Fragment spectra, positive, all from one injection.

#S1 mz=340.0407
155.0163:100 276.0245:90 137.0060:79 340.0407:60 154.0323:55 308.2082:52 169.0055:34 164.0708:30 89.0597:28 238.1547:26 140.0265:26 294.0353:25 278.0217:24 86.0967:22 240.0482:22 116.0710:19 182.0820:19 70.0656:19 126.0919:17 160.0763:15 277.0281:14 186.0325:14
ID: Ion C15H15ClNO4S+, likely [M+H]+ of C15H14ClNO4S; structure open. Confidence 0.74. It comes off at 2.9 min.
Assigned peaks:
  340.0407 C15H15ClNO4S+ precursor
  294.0353 C14H13ClNO2S+ loss of CH2O2
  278.0217 C13H9ClNO4+ loss of C2H6S
  276.0245 C14H11ClNOS+ loss of CH2O2 + H2O
  240.0482 C14H10NOS+ loss of CH5ClO3
  186.0325 C8H9ClNO2+ loss of C7H6O2S
  182.0820 C9H12NO3+ loss of C6H3ClOS
  169.0055 C8H6ClO2+ loss of C7H9NO2S
  164.0708 C9H10NO2+ loss of C6H5ClO2S
  160.0763 C10H10NO+ loss of C5H5ClO3S
  155.0163 C7H7O2S+ loss of C8H8ClNO2
  154.0323 C7H8NOS+ loss of C8H7ClO3
  140.0265 C7H7ClN+
  137.0060 C7H5OS+
  126.0919 C7H12NO+
  116.0710 C5H10NO2+
  70.0656 C4H8N+

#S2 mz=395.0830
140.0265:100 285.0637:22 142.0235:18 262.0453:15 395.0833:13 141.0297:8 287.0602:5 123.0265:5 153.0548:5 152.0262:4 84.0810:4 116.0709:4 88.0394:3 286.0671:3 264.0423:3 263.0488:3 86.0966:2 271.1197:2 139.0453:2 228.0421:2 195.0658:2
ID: Ion C18H20ClN2O4S+, likely [M+H]+ of C18H19ClN2O4S; structure open. Confidence 0.89. It comes off at 2.9 min.
Chance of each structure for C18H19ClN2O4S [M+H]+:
  0.20 O=C(O)C(CO)NC(=O)C(c1ccccc1Cl)N1CCc2sccc2C1 (in silico)
  0.80 not listed
Assigned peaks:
  395.0833 C18H20ClN2O4S+ precursor
  285.0637 C12H14ClN2O4+ loss of C6H6S
  262.0453 C14H13ClNS+ loss of C4H7NO4
  153.0548 C8H9O3+
  140.0265 C7H7ClN+
  123.0265 C7H7S+

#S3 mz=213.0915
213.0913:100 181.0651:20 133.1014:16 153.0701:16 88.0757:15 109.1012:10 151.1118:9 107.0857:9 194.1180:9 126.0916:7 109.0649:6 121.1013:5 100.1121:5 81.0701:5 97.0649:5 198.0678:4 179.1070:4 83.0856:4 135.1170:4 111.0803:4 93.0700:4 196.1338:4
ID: Ion formula probably C14H13O2+. It comes off at 3.0 min.

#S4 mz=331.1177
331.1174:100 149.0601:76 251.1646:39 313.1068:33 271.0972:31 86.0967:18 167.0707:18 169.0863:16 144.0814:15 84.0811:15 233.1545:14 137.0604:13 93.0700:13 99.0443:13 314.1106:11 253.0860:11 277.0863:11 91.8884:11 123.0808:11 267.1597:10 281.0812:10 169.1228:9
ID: Neutral losses: H2O to 313.1068, 3 H2O to 277.0863, C2H4O2 to 271.0972. By mass alone: 169.1228 C10H17O2+, 169.0863 C9H13O3+, 167.0707 C9H11O3+, 144.0814 C10H10N+, 123.0808 C8H11O+, 99.0443 C5H7O2+, 93.0700 C7H9+, 86.0967 C5H12N+, 84.0811 C5H10N+. Formula: undetermined. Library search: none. It comes off at 3.0 min.

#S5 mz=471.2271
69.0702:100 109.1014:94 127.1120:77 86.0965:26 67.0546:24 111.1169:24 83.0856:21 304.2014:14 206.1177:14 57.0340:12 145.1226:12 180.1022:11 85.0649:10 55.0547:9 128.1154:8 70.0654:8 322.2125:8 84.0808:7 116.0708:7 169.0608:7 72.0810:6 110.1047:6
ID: By mass alone: 169.0608 C7H9N2O3+, 145.1226 C8H17O2+, 127.1120 C8H15O+, 116.0708 C5H10NO2+, 111.1169 C8H15+, 109.1014 C8H13+, 86.0965 C5H12N+, 85.0649 C5H9O+, 84.0808 C5H10N+, 83.0856 C6H11+, 72.0810 C4H10N+, 70.0654 C4H8N+, 69.0702 C5H9+, 67.0546 C5H7+, 57.0340 C3H5O+, 55.0547 C4H7+. Formula candidates: C21H35N4O6S+ (92% of fragment height). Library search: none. It comes off at 3.0 min.

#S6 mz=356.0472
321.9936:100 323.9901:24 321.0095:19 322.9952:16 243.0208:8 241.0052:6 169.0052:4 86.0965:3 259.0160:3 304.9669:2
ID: C14H11ClN2O4S, seen as [M+NH4]+; assigned to chlorthalidone, NS(=O)(=O)c1cc(C2(O)NC(=O)c3ccccc32)ccc1Cl. Much of the strong signal is not assigned to this ion. It comes off at 3.0 min.

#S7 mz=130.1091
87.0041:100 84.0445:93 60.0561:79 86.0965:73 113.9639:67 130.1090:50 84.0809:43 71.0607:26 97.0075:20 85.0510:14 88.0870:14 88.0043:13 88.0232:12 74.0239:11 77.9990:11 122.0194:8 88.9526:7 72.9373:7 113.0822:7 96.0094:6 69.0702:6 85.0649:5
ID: Ion C4H12N5+, likely [M+H]+ of C4H11N5; structure open. Much of the strong signal is not assigned to this ion. It comes off at 3.1 min.

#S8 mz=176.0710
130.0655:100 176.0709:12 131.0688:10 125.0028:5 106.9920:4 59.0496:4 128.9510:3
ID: [M+H]+ of C10H9NO2, probably Indole-3-acetic acid, O=C(O)Cc1c[nH]c2ccccc12. Likely class: Indoles and derivatives. Confidence 0.80. It comes off at 3.1 min.
Chance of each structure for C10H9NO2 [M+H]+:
  0.80 Indole-3-acetic acid, O=C(O)Cc1c[nH]c2ccccc12
  0.20 not listed
Assigned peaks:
  176.0709 C10H10NO2+ precursor
  130.0655 C9H8N+ indolylmethyl (quinolinium)

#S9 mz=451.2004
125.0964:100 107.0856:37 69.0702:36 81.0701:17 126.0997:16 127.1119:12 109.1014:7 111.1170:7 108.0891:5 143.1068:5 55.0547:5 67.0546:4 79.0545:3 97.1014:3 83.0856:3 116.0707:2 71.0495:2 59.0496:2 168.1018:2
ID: By mass alone: 127.1119 C8H15O+, 125.0964 C8H13O+, 111.1170 C8H15+, 109.1014 C8H13+, 107.0856 C8H11+, 81.0701 C6H9+, 69.0702 C5H9+. Formula: undetermined. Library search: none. It comes off at 3.1 min.

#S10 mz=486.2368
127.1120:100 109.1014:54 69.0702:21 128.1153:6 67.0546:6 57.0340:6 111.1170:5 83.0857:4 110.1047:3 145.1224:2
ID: By mass alone: 127.1120 C8H15O+, 111.1170 C8H15+, 109.1014 C8H13+, 69.0702 C5H9+, 67.0546 C5H7+, 57.0340 C3H5O+. Formula candidates: C20H40NO10S+ (90% of fragment height). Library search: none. It comes off at 3.2 min.

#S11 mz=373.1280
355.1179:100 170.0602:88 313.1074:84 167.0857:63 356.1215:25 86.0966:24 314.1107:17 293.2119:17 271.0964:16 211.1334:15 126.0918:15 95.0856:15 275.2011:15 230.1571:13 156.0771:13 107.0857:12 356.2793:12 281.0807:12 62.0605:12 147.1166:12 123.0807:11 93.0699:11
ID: Neutral losses: H2O to 355.1179, C2H4O2 to 313.1074. By mass alone: 156.0771 C6H10N3O2+, 147.1166 C11H15+, 126.0918 C7H12NO+, 123.0807 C8H11O+, 107.0857 C8H11+, 95.0856 C7H11+, 93.0699 C7H9+, 86.0966 C5H12N+, 62.0605 C2H8NO+. Formula: undetermined. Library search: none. It comes off at 3.3 min.

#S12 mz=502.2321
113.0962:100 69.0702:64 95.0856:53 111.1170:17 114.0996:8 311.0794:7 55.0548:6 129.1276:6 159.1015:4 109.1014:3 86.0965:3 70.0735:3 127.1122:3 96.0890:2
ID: By mass alone: 129.1276 C8H17O+, 113.0962 C7H13O+, 111.1170 C8H15+, 95.0856 C7H11+, 69.0702 C5H9+, 55.0548 C4H7+. Formula candidates: C20H40NO11S+ (83% of fragment height). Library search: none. It comes off at 3.3 min.

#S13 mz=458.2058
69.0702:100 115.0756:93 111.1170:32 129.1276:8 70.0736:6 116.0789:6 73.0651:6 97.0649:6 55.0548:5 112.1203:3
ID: By mass alone: 129.1276 C8H17O+, 115.0756 C6H11O2+, 111.1170 C8H15+, 97.0649 C6H9O+, 73.0651 C4H9O+, 69.0702 C5H9+, 55.0548 C4H7+. Formula candidates: C18H36NO10S+ (83% of fragment height). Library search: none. It comes off at 3.3 min.

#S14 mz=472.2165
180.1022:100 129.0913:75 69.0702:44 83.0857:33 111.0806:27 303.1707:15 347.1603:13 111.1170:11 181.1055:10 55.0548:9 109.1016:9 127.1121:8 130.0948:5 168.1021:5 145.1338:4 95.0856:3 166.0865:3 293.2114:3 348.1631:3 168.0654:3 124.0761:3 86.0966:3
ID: By mass alone: 129.0913 C7H13O2+, 127.1121 C8H15O+, 111.1170 C8H15+, 111.0806 C7H11O+, 109.1016 C8H13+, 83.0857 C6H11+, 69.0702 C5H9+, 55.0548 C4H7+. Formula: undetermined. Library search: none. It comes off at 3.5 min.

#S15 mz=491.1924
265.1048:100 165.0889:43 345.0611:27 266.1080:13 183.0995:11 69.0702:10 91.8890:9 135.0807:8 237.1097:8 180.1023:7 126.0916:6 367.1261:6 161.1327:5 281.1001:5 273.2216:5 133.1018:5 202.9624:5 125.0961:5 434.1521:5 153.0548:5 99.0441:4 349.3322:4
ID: Ion formula probably C20H36NaO10S+. Confidence 0.77. It comes off at 3.6 min.
Assigned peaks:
  345.0611 C12H18NaO8S+ loss of C8H18O2
  281.1001 C12H18NaO6+
  273.2216 C19H29O+
  237.1097 C11H18NaO4+
  202.9624 C4H4NaO6S+
  183.0995 C8H16NaO3+
  165.0889 C8H14NaO2+
  161.1327 C12H17+
  153.0548 C8H9O3+
  135.0807 C9H11O+
  133.1018 C10H13+
  125.0961 C8H13O+
  99.0441 C5H7O2+
  69.0702 C5H9+

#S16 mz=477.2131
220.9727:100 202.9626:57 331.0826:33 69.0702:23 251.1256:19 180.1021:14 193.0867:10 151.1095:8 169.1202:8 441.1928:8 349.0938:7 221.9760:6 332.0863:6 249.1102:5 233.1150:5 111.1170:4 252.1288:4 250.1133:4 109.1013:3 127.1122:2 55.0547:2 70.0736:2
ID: Ion C20H38NaO9S+, likely [M+Na]+ of C20H38O9S; structure open. Likely class: Fatty Acyls. Confidence 0.85. It comes off at 3.6 min.
Assigned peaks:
  349.0938 C12H22NaO8S+ loss of C8H16O
  331.0826 C12H20NaO7S+ loss of C8H18O2
  251.1256 C12H20NaO4+
  220.9727 C4H6NaO7S+
  202.9626 C4H4NaO6S+
  193.0867 C11H13O3+
  169.1202 C8H18NaO2+
  151.1095 C8H16NaO+
  69.0702 C5H9+

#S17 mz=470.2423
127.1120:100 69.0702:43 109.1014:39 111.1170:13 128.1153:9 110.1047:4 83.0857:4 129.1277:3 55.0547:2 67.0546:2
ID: Ion formula probably C20H40NO9S+. This ion alone may not settle the call. Confidence 0.75. It comes off at 3.6 min.
Assigned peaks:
  127.1120 C8H15O+
  111.1170 C8H15+
  109.1014 C8H13+
  69.0702 C5H9+

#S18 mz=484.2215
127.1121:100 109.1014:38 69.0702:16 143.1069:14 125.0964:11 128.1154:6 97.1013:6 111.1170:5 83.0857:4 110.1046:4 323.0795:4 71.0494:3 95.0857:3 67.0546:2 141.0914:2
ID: By mass alone: 143.1069 C8H15O2+, 127.1121 C8H15O+, 125.0964 C8H13O+, 111.1170 C8H15+, 109.1014 C8H13+, 97.1013 C7H13+, 69.0702 C5H9+. Formula candidates: C20H38NO10S+ (89% of fragment height). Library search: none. It comes off at 3.6 min.

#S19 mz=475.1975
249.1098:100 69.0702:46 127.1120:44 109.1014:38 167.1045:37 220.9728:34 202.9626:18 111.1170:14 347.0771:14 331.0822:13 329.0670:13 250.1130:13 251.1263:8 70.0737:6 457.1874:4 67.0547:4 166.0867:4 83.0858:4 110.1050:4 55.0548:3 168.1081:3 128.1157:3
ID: Ion formula probably C20H36NaO9S+. Confidence 0.76. It comes off at 3.6 min.
Assigned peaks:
  457.1874 C20H34NaO8S+ loss of H2O
  347.0771 C12H20NaO8S+ loss of C8H16O
  331.0822 C12H20NaO7S+ loss of C8H16O2
  329.0670 C12H18NaO7S+ loss of C8H18O2
  251.1263 C12H20NaO4+
  249.1098 C12H18NaO4+
  220.9728 C4H6NaO7S+
  202.9626 C4H4NaO6S+
  167.1045 C8H16NaO2+
  127.1120 C8H15O+
  111.1170 C8H15+
  109.1014 C8H13+
  69.0702 C5H9+
  67.0547 C5H7+

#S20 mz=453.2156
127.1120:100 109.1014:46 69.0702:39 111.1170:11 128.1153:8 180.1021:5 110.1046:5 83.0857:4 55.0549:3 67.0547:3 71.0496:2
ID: Ion formula probably C20H37O9S+. This ion alone may not settle the call. Confidence 0.75. It comes off at 3.7 min.
Assigned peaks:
  127.1120 C8H15O+
  111.1170 C8H15+
  109.1014 C8H13+
  83.0857 C6H11+
  69.0702 C5H9+

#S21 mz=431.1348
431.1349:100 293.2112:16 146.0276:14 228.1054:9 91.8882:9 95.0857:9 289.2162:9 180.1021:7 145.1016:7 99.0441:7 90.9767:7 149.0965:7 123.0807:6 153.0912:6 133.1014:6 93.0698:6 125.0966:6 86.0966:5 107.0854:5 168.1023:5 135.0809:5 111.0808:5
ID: The ion is C20H25ClN2NaO5+. This ion alone may not settle the call. Confidence 0.97. It comes off at 3.7 min.
Assigned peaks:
  431.1349 C20H25ClN2NaO5+ precursor
  180.1021 C10H14NO2+
  168.1023 C9H14NO2+
  153.0912 C9H13O2+
  149.0965 C10H13O+
  145.1016 C11H13+
  135.0809 C9H11O+
  133.1014 C10H13+
  125.0966 C8H13O+
  123.0807 C8H11O+
  111.0808 C7H11O+
  107.0854 C8H11+
  99.0441 C5H7O2+
  95.0857 C7H11+
  93.0698 C7H9+
  86.0966 C5H12N+

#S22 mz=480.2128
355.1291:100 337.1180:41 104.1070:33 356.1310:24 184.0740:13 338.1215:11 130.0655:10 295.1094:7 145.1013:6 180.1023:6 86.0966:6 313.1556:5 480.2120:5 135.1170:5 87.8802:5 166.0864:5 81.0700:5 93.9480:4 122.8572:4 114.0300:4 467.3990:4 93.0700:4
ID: By mass alone: 145.1013 C11H13+, 130.0655 C9H8N+, 104.1070 C5H14NO+, 86.0966 C5H12N+. Formula: undetermined. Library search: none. It comes off at 3.8 min.
